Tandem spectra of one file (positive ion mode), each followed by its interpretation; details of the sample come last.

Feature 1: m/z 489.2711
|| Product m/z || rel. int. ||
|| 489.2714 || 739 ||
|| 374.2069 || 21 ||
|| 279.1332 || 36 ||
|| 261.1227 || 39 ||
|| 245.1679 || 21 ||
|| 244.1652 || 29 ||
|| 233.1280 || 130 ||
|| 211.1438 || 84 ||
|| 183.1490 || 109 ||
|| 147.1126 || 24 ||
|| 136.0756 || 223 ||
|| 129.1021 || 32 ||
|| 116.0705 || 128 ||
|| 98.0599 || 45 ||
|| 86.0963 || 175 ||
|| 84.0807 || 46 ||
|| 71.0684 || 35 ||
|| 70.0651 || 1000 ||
Tentatively CC(C)CC(N)C(=O)N1CCCC1C(=O)NC(Cc1ccc(O)cc1)C(=O)N1CCCC1C(=O)O or a related isomer (C25H36N4O6, [M+H]+). RT = 3.8 min.
Ranked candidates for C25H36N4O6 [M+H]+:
- CC(C)CC(N)C(=O)N1CCCC1C(=O)NC(Cc1ccc(O)cc1)C(=O)N1CCCC1C(=O)O 0.65
- CCC(C)C(N)C(=O)N1CCCC1C(=O)NC(Cc1ccc(O)cc1)C(=O)N1CCCC1C(=O)O (in silico) 0.04
- none of these 0.31

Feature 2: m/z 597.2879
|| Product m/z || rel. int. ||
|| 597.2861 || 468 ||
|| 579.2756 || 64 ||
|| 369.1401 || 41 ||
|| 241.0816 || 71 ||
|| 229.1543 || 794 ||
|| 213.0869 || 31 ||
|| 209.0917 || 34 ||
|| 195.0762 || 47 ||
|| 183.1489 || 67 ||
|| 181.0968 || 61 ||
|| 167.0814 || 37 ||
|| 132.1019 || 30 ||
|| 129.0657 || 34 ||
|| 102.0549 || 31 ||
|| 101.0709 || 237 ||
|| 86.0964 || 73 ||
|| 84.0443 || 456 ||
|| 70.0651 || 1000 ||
Likely formula C26H40N6O10 ([M+H]+, ion C26H41N6O10+). RT = 3.8 min

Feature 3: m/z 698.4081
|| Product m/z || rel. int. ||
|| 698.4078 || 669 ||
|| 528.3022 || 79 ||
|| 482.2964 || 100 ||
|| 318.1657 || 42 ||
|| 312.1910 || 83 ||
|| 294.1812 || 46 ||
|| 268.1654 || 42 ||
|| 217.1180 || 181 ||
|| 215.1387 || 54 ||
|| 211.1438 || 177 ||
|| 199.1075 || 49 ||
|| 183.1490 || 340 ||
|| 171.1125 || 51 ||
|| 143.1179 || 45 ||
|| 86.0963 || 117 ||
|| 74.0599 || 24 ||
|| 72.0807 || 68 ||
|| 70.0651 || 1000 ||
Likely formula C32H55N7O10 ([M+H]+, ion C32H56N7O10+). RT = 3.8 min

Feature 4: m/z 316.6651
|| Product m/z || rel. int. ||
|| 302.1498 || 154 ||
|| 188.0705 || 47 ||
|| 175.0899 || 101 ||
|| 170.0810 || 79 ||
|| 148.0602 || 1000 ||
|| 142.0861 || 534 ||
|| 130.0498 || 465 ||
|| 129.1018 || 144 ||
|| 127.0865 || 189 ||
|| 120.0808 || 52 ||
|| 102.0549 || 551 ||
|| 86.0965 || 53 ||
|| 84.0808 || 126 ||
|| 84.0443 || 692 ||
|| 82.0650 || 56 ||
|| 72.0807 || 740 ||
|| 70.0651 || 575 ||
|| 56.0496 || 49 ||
Low-mass fragments fit 102.0549 C4H8NO2+, 84.0808 C5H10N+, 84.0443 C4H6NO+, 72.0807 C4H10N+, 70.0651 C4H8N+. RT = 3.8 min

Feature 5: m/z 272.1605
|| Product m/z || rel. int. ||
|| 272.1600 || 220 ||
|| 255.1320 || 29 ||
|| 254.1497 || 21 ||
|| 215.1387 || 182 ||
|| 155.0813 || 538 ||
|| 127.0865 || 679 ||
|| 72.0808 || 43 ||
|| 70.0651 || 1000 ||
Tentatively Gly-Pro-Val, CC(C)C(NC(=O)C1CCCN1C(=O)CN)C(=O)O or a related isomer (C12H21N3O4, [M+H]+). RT = 3.8 min.
Ranked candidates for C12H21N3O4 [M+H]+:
- Gly-Pro-Val, CC(C)C(NC(=O)C1CCCN1C(=O)CN)C(=O)O 0.68
- none of these 0.32

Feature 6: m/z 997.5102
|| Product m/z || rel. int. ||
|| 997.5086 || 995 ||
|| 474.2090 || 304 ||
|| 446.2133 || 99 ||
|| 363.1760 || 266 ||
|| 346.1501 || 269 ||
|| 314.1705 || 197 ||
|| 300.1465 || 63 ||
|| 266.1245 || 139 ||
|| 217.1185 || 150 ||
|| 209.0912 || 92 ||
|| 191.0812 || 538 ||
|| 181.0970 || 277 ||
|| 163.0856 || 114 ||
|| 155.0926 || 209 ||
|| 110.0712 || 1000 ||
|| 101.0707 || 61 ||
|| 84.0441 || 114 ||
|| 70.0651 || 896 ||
Best ion formula, uncertain: C46H69N12O13+. RT = 3.8 min

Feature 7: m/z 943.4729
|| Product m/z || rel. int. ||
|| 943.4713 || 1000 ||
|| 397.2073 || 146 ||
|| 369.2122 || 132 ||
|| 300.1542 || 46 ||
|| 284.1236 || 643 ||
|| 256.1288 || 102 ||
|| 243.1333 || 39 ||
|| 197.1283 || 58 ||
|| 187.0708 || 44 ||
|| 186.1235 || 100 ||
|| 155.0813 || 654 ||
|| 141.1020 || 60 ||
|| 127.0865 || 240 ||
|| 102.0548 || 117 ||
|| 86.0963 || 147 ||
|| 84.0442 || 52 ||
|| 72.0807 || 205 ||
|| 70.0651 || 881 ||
Likely formula C40H66N10O16 ([M+H]+, ion C40H67N10O16+). RT = 3.9 min

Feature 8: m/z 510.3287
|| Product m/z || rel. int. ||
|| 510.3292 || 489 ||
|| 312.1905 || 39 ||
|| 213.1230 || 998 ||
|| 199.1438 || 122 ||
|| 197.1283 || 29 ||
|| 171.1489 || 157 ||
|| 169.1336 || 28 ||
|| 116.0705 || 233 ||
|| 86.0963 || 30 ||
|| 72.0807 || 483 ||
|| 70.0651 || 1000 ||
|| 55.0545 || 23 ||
[M+H]+ of C25H43N5O6; probably CC(C)C(N)C(=O)NC(C(=O)NC(C(=O)N1CCCC1C(=O)N1CCCC1C(=O)O)C(C)C)C(C)C or a near isomer. RT = 3.8 min.
Ranked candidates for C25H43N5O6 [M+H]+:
- CC(C)C(N)C(=O)NC(C(=O)NC(C(=O)N1CCCC1C(=O)N1CCCC1C(=O)O)C(C)C)C(C)C 0.80
- none of these 0.20

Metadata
Species: Pseudomonas aeruginosa
Mass spectrometer: Q Exactive
Medium: Lysogeny Broth (LB)
Extract: ethanol
Strain: isolate VVP6
Material: culture
Health: cystic fibrosis clinical isolate
Project: P aeruginosa specialized metabolome
Keywords: cystic fibrosis, pseudomonas
Accession: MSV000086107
